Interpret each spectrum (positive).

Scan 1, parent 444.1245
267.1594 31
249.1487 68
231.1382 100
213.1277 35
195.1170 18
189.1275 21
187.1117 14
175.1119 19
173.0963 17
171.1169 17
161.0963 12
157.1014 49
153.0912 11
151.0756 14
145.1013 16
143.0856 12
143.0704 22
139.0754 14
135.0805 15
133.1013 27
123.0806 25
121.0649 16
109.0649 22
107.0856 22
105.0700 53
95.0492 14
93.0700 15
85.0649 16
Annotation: By mass alone: 157.1014 C12H13+, 143.0704 C7H11O3+, 109.0649 C7H9O+, 107.0856 C8H11+, 105.0700 C8H9+. Ranked ion formulas (unconfirmed): C17H22N3O11+ (95% of fragment height). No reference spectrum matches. Observed at 7.4 min.

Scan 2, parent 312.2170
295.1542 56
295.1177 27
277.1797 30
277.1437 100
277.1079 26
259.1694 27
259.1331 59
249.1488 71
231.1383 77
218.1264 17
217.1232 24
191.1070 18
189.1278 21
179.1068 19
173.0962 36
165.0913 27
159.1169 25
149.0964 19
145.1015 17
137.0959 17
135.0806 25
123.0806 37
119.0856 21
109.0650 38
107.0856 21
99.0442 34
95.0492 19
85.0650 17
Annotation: Precursor loses H2O + NH3 to 277.1797. Main product ions: 249.1488 C15H21O3+, 231.1383 C15H19O2+, 109.0650 C7H9O+, 99.0442 C5H7O2+. Ion formula probably C17H30NO4+. Estimated probability 0.72. Observed at 5.7 min.

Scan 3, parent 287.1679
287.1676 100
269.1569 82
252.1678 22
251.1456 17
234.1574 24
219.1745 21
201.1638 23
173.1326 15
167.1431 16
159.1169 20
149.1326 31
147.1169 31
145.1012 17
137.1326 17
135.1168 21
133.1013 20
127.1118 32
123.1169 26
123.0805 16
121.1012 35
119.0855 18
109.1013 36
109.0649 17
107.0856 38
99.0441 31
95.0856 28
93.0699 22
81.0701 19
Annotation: Precursor loses H2O to 269.1569. Ion C15H27O3S+, likely [M+H]+ of C15H26O3S; structure open. A better scan would help confirm this. Estimated probability 0.78. Observed at 6.9 min.

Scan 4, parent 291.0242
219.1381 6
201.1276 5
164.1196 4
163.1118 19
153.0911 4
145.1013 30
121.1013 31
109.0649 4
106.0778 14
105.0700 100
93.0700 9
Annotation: Formula: undetermined. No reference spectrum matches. Observed at 6.4 min.

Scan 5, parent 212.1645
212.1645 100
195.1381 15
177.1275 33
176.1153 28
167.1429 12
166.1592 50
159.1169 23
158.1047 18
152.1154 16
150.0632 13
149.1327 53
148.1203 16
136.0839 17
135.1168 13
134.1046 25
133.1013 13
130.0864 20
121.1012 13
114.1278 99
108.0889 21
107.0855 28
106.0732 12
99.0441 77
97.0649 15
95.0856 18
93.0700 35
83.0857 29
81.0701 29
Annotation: Precursor loses NH3 to 195.1381, H2O + NH3 to 177.1275, CH3NO to 167.1429, CH2O2 to 166.1592. The ion is C12H22NO2+. A better scan would help confirm this. Estimated probability 0.98. Observed at 6.8 min.

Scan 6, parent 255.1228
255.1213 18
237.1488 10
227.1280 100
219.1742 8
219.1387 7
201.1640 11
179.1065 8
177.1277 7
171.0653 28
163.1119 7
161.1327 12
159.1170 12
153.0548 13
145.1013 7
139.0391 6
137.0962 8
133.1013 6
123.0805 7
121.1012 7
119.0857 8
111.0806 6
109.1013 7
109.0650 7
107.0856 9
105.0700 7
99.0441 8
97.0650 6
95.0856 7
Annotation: Precursor loses CO to 227.1280. Ion C13H19O5+, likely [M+H]+ of C13H18O5; structure open. Estimated probability 0.70. Observed at 6.6 min.

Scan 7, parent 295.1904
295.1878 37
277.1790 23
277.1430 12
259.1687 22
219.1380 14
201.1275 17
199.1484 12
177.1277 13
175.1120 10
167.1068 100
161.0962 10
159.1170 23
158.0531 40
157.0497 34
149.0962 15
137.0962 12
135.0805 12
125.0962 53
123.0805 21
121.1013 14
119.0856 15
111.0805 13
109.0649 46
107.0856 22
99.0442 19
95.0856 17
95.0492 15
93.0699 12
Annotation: Precursor loses H2O to 277.1790, 2 H2O to 259.1687. Fragments: 167.1068 C10H15O2+, 157.0497 C7H9O4+, 125.0962 C8H13O+, 109.0649 C7H9O+. Ion C17H27O4+, likely [M+H]+ of C17H26O4; structure open. Estimated probability 0.84. Observed at 7.0 min.

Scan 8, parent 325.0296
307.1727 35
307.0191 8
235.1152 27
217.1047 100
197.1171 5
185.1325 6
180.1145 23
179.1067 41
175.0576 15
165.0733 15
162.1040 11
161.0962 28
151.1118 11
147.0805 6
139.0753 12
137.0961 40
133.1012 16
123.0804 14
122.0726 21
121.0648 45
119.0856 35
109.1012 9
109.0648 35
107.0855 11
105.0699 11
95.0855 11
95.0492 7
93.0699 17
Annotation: By mass alone: 121.0648 C8H9O+, 119.0856 C9H11+, 109.0648 C7H9O+, 107.0855 C8H11+, 93.0699 C7H9+. Formula: undetermined. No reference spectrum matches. Observed at 7.0 min.

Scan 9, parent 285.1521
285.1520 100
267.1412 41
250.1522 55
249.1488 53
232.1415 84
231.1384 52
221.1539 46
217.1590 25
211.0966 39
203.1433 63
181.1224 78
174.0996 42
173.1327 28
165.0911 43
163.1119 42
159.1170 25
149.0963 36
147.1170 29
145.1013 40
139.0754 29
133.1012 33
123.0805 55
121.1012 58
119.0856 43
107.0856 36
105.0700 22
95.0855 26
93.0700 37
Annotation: Precursor loses H2O to 267.1412. Ion formula probably C15H25O3S+. A better scan would help confirm this. Estimated probability 0.74. Observed at 5.7 min.

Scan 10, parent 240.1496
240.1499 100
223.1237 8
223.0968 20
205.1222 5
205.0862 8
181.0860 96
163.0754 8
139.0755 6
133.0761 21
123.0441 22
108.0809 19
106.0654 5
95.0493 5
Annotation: The ion is C15H18N3+. Observed at 5.1 min.

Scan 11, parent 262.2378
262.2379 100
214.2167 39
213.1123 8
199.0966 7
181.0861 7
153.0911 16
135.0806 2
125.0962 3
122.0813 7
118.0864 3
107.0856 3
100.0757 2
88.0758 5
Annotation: Ion formula probably C14H32NO3+. Estimated probability 0.75. Observed at 7.3 min.

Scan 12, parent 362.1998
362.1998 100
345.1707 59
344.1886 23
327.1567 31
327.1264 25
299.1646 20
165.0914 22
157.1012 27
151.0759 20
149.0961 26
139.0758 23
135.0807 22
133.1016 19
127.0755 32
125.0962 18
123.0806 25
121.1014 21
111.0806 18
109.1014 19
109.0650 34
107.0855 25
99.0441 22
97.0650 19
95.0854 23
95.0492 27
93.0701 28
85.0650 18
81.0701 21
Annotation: Precursor loses H2O to 344.1886. By mass alone: 157.1012 C12H13+, 127.0755 C7H11O2+, 109.0650 C7H9O+, 95.0492 C6H7O+, 93.0701 C7H9+. Formula: undetermined. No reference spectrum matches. Observed at 6.5 min.

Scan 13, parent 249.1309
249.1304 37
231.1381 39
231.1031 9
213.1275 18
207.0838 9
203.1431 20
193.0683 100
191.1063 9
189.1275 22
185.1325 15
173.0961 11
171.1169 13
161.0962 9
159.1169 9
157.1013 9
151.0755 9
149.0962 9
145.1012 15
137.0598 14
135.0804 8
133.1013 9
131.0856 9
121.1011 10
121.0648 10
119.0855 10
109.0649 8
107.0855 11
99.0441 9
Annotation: Precursor loses C4H8 to 193.0683. Ion formula probably C15H21OS+. Another ion of the same compound would help confirm this. Estimated probability 0.88. Observed at 7.5 min.

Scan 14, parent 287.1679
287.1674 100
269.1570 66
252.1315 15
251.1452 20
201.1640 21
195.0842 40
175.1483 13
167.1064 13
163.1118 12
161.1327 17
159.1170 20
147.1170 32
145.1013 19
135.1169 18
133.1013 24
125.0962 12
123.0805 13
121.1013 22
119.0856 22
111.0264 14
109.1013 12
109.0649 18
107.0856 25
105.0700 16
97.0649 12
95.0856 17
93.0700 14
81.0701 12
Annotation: Precursor loses H2O to 269.1570. Ion C15H27O3S+, likely [M+H]+ of C15H26O3S; structure open. A better scan would help confirm this. Estimated probability 0.80. Observed at 5.1 min.

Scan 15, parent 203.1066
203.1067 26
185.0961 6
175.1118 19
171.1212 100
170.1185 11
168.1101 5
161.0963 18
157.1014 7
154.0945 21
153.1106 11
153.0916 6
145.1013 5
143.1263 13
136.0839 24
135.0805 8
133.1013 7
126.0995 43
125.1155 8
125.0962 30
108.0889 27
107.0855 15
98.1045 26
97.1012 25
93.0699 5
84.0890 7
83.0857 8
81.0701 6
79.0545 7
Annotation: Precursor loses CO to 175.1118, C2H2O to 161.0963. The ion is C13H15O2+. Much of the strong signal is not assigned to this ion. Observed at 5.6 min.

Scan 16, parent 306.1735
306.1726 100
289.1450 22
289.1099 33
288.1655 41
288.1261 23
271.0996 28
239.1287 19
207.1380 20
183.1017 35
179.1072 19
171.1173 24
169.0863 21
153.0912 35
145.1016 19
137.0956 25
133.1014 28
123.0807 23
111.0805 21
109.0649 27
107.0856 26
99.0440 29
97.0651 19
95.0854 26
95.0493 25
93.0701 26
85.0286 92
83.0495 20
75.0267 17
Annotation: Ion formula probably C14H28NO4S+. A better scan would help confirm this. Estimated probability 0.71. Observed at 5.6 min.

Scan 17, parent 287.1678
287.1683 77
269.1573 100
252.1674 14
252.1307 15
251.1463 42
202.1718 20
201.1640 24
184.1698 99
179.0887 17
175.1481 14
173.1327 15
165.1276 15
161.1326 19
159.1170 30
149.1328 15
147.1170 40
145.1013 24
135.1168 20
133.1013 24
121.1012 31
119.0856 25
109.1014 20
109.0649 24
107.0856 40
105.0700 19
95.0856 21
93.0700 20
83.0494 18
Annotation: Precursor loses H2O to 269.1573, 2 H2O to 251.1463. Ion C15H27O3S+, likely [M+H]+ of C15H26O3S; structure open. A better scan would help confirm this. Estimated probability 0.80. Observed at 5.5 min.

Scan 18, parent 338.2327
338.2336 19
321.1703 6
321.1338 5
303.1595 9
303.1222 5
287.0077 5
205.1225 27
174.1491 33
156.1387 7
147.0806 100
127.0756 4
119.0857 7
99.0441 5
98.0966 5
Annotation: Fragments: 205.1225 C13H17O2+, 174.1491 C9H20NO2+, 156.1387 C9H18NO+, 147.0806 C10H11O+, 119.0857 C9H11+, 98.0966 C6H12N+. Ion C19H32NO4+, likely [M+H]+ of C19H31NO4; structure open. Class: Benzene and substituted derivatives. Estimated probability 0.73. Observed at 6.4 min.

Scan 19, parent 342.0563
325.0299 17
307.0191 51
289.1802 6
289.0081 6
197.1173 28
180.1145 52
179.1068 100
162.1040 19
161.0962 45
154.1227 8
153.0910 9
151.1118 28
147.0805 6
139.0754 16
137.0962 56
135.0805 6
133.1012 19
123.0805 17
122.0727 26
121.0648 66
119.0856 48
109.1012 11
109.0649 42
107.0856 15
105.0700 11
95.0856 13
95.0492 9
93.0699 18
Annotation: Precursor loses NH3 to 325.0299, H2O + NH3 to 307.0191. By mass alone: 137.0962 C9H13O+, 121.0648 C8H9O+, 119.0856 C9H11+, 109.0649 C7H9O+, 93.0699 C7H9+. Ranked ion formulas (unconfirmed): C15H17ClNO4S+ (100% of fragment height). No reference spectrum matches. Observed at 7.1 min.

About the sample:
Source given for the study: environmental samples
Instrument: Q Exactive
Study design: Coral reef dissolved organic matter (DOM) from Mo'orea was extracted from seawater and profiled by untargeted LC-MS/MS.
Material: seawater DOM (PPL extract)
Setting: coral reef, Mo'orea
Method: Q Exactive LC-MS/MS, PPL extract
Data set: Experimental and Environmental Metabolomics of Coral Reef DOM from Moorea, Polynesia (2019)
